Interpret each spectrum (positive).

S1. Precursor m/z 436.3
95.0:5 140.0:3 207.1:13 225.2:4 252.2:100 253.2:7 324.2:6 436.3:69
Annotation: Best ion formula, uncertain: C23H43NNaO5+. (p = 0.66). RT = 292 s

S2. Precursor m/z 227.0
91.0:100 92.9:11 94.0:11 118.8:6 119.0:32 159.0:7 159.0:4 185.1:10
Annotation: Probably not a sample metabolite as such: salt cluster ion, C3HO4F3Na3+. This scan alone may not settle the call. (p = 0.92). RT = 437 s

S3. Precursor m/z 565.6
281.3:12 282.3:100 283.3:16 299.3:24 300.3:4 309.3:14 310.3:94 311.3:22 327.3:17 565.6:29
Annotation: [M+H]+ of C36H72N2O2; probably N-[2-(hexadecanoylamino)ethyl]octadecanamide, CCCCCCCCCCCCCCCCCC(=O)NCCNC(=O)CCCCCCCCCCCCCCC or a near isomer. Likely class: Fatty Acyls. (p = 0.73). RT = 340 s.
Possible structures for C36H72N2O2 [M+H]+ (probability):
- N-[2-(hexadecanoylamino)ethyl]octadecanamide, CCCCCCCCCCCCCCCCCC(=O)NCCNC(=O)CCCCCCCCCCCCCCC 0.73
- none of these 0.27

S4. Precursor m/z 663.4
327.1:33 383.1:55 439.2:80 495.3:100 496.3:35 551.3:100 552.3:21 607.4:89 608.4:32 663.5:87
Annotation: [M+H]+ of C42H63O4P, probably Tris(2,4-di-tert-butylphenyl)phosphate, CC(C)(C)c1ccc(OP(=O)(Oc2ccc(C(C)(C)C)cc2C(C)(C)C)Oc2ccc(C(C)(C)C)cc2C(C)(C)C)c(C(C)(C)C)c1. Likely class: Organic phosphoric acids and derivatives. (p = 0.82). RT = 413 s.
Possible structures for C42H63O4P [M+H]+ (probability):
- Tris(2,4-di-tert-butylphenyl)phosphate, CC(C)(C)c1ccc(OP(=O)(Oc2ccc(C(C)(C)C)cc2C(C)(C)C)Oc2ccc(C(C)(C)C)cc2C(C)(C)C)c(C(C)(C)C)c1 0.82
- none of these 0.18

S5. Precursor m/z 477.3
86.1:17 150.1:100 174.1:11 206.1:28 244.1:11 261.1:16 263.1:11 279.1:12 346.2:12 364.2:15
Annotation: Best ion formula, uncertain: C24H37N4O6+. (p = 0.58). RT = 165 s.
Possible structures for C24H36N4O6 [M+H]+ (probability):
- Violaceomide A, CCC(C)C1NC(=O)C(C(C)O)NC(=O)C(Cc2ccc(OC)cc2)NC(=O)C(C)N(C)C1=O 0.20
- COc1ccc(CC2NC(=O)C(C)N(C)C(=O)C(CC(C)C)NC(=O)C(C(C)O)NC2=O)cc1 0.14
- COc1ccc(CC2NC(=O)CCCN(C(=O)C(C)O)CCCNC(=O)C(C)N(C)C2=O)cc1 0.04
- none of these 0.62

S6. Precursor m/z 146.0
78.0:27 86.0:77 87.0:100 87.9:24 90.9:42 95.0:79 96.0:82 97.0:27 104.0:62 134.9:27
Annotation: Reads as inorganic or metal-containing ion. This scan alone may not settle the call. (p = 0.70). RT = 168 s

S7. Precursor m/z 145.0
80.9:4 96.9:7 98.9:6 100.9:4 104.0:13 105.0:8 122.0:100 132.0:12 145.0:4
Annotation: Probably not a sample metabolite as such: iron adduct ion, FeC3H7NO2+. This scan alone may not settle the call. (p = 0.83). RT = 330 s

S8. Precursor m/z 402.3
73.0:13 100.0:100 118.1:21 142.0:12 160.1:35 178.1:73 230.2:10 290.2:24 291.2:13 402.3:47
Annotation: Tentatively CCCCC(CC)COC(=O)CCN(O)CCC(=O)OCC(CC)CCCC (C22H43NO5, [M+H]+). (p = 0.66). RT = 282 s.
Possible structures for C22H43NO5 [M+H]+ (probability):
- CCCCC(CC)COC(=O)CCN(O)CCC(=O)OCC(CC)CCCC 0.66
- none of these 0.34

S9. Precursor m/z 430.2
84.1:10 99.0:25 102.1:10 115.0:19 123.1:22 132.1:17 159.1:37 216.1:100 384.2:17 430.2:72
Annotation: [M+H]+ of C21H35NO8, probably COC(=O)CCC(=O)OCCN1C(C)(C)CC(OC(=O)CCC(=O)OC)CC1(C)C. (p = 0.75). RT = 142 s.
Possible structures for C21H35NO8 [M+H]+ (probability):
- COC(=O)CCC(=O)OCCN1C(C)(C)CC(OC(=O)CCC(=O)OC)CC1(C)C 0.75
- none of these 0.25

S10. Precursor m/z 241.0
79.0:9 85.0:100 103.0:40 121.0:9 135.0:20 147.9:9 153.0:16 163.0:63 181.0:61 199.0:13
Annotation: Reads as inorganic or metal-containing ion. (p = 0.80). RT = 205 s

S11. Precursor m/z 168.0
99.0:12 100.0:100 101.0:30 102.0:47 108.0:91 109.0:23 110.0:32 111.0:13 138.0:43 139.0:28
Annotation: Probably not a sample metabolite as such: magnesium adduct ion, MgC5H8N2OS+. (p = 0.67). RT = 200 s

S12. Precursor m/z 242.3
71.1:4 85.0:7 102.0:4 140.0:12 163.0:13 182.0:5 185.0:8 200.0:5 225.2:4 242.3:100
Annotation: Best ion formula, uncertain: C16H36N+. RT = 228 s

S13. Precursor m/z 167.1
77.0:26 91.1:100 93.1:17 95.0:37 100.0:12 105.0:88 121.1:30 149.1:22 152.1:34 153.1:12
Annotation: C9H11O3+; most likely C9H10O3 as [M+H]+. No structure assigned. (p = 0.85). RT = 158 s

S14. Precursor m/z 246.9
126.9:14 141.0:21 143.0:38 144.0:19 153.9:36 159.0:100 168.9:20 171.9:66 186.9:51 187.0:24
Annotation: Reads as inorganic or metal-containing ion. This scan alone may not settle the call. (p = 0.77). RT = 204 s

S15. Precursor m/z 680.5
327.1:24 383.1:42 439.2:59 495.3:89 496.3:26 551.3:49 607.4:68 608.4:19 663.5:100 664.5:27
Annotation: [M+NH4]+ of C42H63O4P, probably Tris(2,4-di-tert-butylphenyl)phosphate, CC(C)(C)c1ccc(OP(=O)(Oc2ccc(C(C)(C)C)cc2C(C)(C)C)Oc2ccc(C(C)(C)C)cc2C(C)(C)C)c(C(C)(C)C)c1. Likely class: Organic phosphoric acids and derivatives. (p = 0.85). RT = 414 s.
Possible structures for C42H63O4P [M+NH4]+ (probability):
- Tris(2,4-di-tert-butylphenyl)phosphate, CC(C)(C)c1ccc(OP(=O)(Oc2ccc(C(C)(C)C)cc2C(C)(C)C)Oc2ccc(C(C)(C)C)cc2C(C)(C)C)c(C(C)(C)C)c1 0.85
- none of these 0.15

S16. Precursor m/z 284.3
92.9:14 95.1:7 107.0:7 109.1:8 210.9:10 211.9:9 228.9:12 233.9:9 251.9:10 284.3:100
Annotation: Best ion formula, uncertain: C18H38NO+. RT = 318 s

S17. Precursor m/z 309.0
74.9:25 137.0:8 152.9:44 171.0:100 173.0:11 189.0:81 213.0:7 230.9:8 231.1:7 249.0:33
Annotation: Reads as inorganic or metal-containing ion. (p = 0.80). RT = 183 s

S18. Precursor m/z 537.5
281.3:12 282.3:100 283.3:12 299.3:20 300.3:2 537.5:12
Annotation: [M+H]+ of C34H68N2O2; a weak lead is N-[2-(hexadecanoylamino)ethyl]hexadecanamide, CCCCCCCCCCCCCCCC(=O)NCCNC(=O)CCCCCCCCCCCCCCC or something close to it. Likely class: Fatty Acyls. (p = 0.68). RT = 433 s.
Possible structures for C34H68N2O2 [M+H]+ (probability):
- N-[2-(hexadecanoylamino)ethyl]hexadecanamide, CCCCCCCCCCCCCCCC(=O)NCCNC(=O)CCCCCCCCCCCCCCC 0.68
- none of these 0.32

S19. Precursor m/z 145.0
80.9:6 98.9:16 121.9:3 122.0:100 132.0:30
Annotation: Probably not a sample metabolite as such: iron adduct ion, FeC3H7NO2+. This scan alone may not settle the call. (p = 0.77). RT = 374 s

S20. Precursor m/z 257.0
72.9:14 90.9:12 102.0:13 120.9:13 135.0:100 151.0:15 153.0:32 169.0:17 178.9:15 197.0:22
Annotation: Reads as inorganic or metal-containing ion. This scan alone may not settle the call. (p = 0.72). RT = 157 s

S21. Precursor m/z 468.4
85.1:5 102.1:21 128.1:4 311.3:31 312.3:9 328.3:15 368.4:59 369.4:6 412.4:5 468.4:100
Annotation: [M+H]+ of C29H57NO3; a weak lead is CCCCCCCCCCCCCCCCCC(=O)OCCN1C(C)(C)CC(O)CC1(C)C or something close to it. Likely class: Fatty Acyls. (p = 0.59). RT = 260 s.
Possible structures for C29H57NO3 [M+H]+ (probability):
- CCCCCCCCCCCCCCCCCC(=O)OCCN1C(C)(C)CC(O)CC1(C)C 0.59
- none of these 0.41

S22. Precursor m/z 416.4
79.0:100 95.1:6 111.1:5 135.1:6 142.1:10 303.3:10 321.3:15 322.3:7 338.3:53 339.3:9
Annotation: Best ion formula, uncertain: C27H46NO2+. This scan alone may not settle the call. RT = 318 s

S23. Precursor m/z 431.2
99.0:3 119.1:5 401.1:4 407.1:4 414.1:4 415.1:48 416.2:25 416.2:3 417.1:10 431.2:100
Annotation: Tentatively CC(C)(C)c1ccc2oc(-c3ccc(-c4nc5cc(C(C)(C)C)ccc5o4)s3)nc2c1 (C26H26N2O2S, [M+H]+). Likely class: Benzoxazoles. This scan alone may not settle the call. (p = 0.53). RT = 317 s.
Possible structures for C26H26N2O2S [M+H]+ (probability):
- CC(C)(C)c1ccc2oc(-c3ccc(-c4nc5cc(C(C)(C)C)ccc5o4)s3)nc2c1 0.53
- CC1(C)CCN2CCC(C)(C)c3c2c1cc1cc(-c2nc4ccccc4s2)c(=O)oc31 0.04
- none of these 0.43

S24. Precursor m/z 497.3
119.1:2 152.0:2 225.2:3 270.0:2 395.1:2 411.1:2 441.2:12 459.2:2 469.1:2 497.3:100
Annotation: Composition C28H43NaO4P+; not identified further. Another ion of the same compound would help confirm this. RT = 288 s

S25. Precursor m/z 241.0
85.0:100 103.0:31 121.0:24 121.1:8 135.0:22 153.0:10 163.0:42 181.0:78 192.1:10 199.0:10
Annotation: Reads as inorganic or metal-containing ion. (p = 0.80). RT = 154 s

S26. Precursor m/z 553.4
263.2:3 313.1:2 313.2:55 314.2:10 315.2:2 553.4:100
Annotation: C30H58NaO5S+; most likely C30H58O5S as [M+Na]+. No structure assigned. (p = 0.70). RT = 348 s.
Possible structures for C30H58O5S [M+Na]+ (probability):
- Didodecyl 3,3'-sulphinylbispropionate, CCCCCCCCCCCCOC(=O)CC[S+]([O-])CCC(=O)OCCCCCCCCCCCC 0.37
- none of these 0.63

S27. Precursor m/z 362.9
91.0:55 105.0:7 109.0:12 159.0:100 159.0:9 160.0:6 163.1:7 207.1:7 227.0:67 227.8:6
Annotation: Reads as inorganic or metal-containing ion. (p = 0.80). RT = 434 s

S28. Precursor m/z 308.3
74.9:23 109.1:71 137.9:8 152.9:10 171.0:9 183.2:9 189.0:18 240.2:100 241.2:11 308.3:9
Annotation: C18H34N3O+; most likely C18H33N3O as [M+H]+. No structure assigned. Likely class: Fatty Acyls. (p = 0.77). RT = 238 s.
Possible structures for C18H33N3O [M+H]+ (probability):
- CCCCCCCCCCCC(=O)NCCCn1cccn1 (in silico) 0.16
- none of these 0.84

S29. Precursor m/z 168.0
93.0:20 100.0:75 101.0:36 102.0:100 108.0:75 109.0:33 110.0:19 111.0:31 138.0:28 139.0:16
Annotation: Probably not a sample metabolite as such: magnesium adduct ion, MgC5H8N2OS+. (p = 0.67). RT = 155 s

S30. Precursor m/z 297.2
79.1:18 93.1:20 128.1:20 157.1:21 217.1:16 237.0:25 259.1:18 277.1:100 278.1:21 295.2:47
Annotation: Best ion formula, uncertain: C18H26NaO2+. Another ion of the same compound would help confirm this. RT = 225 s

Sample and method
Acquired on: Maxis II HD Bruker q-TOF
Run type: standard
Project: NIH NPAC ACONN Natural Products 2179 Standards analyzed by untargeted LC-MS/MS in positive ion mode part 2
